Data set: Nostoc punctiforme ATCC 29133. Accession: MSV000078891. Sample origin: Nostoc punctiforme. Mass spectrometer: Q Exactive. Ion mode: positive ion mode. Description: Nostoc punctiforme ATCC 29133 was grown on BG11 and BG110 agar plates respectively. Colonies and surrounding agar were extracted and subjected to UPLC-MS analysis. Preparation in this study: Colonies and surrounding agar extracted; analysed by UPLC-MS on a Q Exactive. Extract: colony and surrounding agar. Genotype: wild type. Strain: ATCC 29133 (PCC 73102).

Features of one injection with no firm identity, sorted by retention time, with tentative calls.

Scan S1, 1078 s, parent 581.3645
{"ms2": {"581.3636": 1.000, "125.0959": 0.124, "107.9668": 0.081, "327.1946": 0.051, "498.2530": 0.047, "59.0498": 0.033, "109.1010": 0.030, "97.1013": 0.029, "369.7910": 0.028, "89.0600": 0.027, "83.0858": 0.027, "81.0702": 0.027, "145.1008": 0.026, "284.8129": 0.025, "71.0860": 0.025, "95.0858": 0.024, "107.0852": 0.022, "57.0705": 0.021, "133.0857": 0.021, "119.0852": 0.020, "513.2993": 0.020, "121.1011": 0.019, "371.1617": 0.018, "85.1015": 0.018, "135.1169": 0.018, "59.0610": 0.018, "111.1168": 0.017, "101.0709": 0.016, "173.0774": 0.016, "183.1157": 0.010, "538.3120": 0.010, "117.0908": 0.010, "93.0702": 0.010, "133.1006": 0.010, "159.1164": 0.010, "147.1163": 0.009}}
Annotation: Fragments with one fitting formula: 109.1010 C8H13+, 97.1013 C7H13+, 59.0498 C3H7O+. No confident formula. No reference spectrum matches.

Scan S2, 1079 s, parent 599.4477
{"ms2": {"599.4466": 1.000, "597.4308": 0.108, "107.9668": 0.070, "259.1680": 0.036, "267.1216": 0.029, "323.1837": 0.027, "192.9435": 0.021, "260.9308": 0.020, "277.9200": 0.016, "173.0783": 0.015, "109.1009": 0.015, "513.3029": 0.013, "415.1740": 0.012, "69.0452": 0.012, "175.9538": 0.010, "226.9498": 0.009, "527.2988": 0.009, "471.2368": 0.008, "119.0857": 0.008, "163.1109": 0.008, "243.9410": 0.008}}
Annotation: Fragments with one fitting formula: 119.0857 C9H11+, 109.1009 C8H13+, 69.0452 C3H5N2+. No confident formula. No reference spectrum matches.

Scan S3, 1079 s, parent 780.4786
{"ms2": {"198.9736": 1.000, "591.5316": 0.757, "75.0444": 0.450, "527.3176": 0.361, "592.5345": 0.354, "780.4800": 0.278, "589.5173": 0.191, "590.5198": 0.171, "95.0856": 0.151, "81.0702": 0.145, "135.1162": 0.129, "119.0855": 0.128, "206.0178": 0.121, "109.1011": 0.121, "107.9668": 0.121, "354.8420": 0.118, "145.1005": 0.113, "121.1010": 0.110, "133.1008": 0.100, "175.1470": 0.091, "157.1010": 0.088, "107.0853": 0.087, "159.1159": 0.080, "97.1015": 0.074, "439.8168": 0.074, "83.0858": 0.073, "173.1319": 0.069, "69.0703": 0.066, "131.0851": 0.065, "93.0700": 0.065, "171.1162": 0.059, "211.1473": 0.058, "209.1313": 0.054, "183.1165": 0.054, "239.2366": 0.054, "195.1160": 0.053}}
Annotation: Fragments with one fitting formula: 95.0856 C7H11+, 81.0702 C6H9+, 75.0444 C3H7O2+. No confident formula. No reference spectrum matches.

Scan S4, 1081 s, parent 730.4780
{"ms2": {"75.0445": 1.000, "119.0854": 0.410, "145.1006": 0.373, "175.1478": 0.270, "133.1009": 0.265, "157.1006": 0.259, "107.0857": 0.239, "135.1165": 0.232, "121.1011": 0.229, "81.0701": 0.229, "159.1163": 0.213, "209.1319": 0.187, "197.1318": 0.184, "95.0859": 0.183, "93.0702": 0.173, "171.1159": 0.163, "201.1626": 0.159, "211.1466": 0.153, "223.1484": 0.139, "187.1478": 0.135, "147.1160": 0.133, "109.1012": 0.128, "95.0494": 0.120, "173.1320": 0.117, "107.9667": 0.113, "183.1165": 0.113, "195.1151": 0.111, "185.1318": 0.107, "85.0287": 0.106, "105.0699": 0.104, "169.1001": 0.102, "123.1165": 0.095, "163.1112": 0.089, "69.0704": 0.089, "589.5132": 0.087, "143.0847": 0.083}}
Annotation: Tentative composition C46H65O7+. What was isolated is the M+1 isotope of that ion.

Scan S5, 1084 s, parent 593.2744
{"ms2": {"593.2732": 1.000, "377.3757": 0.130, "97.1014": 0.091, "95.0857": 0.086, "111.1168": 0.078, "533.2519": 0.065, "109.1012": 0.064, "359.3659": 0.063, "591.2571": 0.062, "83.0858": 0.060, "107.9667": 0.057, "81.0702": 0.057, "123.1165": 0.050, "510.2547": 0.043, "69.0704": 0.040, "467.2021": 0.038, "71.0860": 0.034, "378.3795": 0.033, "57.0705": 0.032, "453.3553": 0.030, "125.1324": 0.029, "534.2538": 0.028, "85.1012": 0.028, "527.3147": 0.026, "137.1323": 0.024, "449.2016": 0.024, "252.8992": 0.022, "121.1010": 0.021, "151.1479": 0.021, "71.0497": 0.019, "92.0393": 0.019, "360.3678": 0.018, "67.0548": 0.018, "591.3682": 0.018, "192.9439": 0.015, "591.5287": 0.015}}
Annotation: Fragments with one fitting formula: 111.1168 C8H15+, 97.1014 C7H13+, 95.0857 C7H11+. No confident formula. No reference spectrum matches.

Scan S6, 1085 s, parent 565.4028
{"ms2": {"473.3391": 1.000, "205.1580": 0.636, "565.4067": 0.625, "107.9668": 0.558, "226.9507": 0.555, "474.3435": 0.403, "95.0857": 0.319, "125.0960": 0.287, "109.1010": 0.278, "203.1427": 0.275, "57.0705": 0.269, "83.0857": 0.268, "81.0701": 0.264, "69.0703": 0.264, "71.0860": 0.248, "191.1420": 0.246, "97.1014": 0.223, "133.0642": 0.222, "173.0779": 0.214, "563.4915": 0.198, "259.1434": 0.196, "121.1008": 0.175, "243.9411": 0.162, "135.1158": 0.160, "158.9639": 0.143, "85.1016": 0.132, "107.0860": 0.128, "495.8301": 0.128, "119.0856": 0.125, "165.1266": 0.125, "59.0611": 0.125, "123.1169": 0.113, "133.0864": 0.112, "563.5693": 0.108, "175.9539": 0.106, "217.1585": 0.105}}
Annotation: Fragments with one fitting formula: 109.1010 C8H13+, 95.0857 C7H11+, 57.0705 C4H9+. No confident formula. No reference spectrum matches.

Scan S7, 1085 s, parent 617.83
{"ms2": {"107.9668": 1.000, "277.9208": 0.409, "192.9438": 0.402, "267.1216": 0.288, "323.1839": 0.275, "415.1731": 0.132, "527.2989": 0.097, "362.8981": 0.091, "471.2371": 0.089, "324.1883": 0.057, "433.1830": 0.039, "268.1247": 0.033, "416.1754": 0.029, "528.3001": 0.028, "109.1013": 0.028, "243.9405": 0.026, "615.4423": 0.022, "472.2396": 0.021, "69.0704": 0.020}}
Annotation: Likely inorganic or metal-containing ion.

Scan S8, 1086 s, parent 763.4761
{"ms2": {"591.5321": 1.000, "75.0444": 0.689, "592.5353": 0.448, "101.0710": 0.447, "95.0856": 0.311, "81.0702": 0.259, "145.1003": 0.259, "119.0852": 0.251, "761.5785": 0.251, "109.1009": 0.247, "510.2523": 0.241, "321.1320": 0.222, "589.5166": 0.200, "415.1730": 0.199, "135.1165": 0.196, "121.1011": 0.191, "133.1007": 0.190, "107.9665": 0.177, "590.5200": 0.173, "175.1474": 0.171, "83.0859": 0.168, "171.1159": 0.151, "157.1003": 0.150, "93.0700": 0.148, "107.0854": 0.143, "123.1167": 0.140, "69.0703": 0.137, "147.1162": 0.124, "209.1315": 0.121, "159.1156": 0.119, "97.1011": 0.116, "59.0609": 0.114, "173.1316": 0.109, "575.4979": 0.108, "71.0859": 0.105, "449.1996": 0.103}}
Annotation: Fragments with one fitting formula: 101.0710 C4H9N2O+, 95.0856 C7H11+, 75.0444 C3H7O2+. No confident formula. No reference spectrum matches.

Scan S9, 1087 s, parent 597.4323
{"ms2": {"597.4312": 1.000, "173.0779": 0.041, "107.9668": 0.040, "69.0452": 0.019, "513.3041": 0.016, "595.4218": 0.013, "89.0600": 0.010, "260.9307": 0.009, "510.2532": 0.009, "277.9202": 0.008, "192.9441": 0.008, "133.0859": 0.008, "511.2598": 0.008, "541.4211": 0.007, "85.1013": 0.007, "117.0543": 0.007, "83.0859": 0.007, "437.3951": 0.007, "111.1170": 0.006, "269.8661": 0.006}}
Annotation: Fragments with one fitting formula: 89.0600 C4H9O2+, 85.1013 C6H13+, 69.0452 C3H5N2+. No confident formula. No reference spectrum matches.

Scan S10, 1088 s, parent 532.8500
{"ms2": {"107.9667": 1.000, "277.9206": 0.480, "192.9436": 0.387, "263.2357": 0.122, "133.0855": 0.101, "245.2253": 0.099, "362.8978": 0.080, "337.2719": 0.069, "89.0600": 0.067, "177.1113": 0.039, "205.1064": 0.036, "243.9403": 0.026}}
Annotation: Likely inorganic or metal-containing ion. A better scan would help confirm this.

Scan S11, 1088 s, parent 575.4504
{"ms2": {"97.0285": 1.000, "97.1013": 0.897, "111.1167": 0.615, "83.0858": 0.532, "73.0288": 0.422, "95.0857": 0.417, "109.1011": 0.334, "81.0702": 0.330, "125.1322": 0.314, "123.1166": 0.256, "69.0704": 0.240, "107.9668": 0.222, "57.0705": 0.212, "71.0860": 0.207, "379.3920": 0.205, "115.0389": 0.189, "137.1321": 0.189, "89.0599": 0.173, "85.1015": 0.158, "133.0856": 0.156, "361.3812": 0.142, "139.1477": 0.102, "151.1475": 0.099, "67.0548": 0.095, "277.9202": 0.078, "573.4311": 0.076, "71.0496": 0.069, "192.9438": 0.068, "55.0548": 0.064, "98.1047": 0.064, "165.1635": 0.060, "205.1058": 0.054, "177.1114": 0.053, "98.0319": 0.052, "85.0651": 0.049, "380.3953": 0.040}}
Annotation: Fragments with one fitting formula: 111.1167 C8H15+, 97.1013 C7H13+, 97.0285 C5H5O2+. No confident formula. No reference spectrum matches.

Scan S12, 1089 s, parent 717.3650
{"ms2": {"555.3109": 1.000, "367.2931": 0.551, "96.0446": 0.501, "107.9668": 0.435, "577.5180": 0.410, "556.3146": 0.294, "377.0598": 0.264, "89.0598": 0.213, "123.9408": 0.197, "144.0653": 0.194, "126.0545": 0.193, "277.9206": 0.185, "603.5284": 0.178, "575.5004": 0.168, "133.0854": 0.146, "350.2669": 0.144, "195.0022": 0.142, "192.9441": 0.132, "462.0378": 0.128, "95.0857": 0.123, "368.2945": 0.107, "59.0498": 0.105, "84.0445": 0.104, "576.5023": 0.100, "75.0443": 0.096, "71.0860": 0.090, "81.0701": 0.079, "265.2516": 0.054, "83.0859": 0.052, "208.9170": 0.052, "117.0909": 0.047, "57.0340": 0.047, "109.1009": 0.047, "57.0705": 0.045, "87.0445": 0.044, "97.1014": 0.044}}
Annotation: Fragments with one fitting formula: 144.0653 C6H10NO3+, 96.0446 C5H6NO+, 89.0598 C4H9O2+. No confident formula. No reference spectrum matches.

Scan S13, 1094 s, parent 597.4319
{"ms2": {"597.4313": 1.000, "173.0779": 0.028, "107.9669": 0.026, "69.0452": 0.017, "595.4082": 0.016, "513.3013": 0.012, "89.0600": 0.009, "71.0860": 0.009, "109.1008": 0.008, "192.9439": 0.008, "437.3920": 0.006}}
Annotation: Fragments with one fitting formula: 89.0600 C4H9O2+, 71.0860 C5H11+, 69.0452 C3H5N2+. No confident formula. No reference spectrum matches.

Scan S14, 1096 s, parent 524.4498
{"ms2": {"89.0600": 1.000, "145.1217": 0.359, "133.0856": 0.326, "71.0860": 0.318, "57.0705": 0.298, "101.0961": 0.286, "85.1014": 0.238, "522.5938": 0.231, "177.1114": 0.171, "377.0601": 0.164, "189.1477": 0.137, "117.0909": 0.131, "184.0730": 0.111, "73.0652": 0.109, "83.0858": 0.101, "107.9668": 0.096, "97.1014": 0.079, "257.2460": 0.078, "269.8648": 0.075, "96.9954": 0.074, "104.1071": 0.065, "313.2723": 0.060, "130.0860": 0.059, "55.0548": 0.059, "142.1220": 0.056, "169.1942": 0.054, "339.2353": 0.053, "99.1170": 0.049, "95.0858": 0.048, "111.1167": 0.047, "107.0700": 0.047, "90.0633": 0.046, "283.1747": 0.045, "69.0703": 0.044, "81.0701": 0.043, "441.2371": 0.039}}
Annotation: Fragments with one fitting formula: 89.0600 C4H9O2+, 71.0860 C5H11+, 57.0705 C4H9+. No confident formula. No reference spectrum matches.

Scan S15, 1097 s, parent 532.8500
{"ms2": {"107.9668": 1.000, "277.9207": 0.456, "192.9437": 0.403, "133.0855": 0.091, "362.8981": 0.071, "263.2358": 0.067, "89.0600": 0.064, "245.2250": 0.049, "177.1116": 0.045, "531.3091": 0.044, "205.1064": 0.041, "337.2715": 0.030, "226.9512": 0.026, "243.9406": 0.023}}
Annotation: Likely inorganic or metal-containing ion.
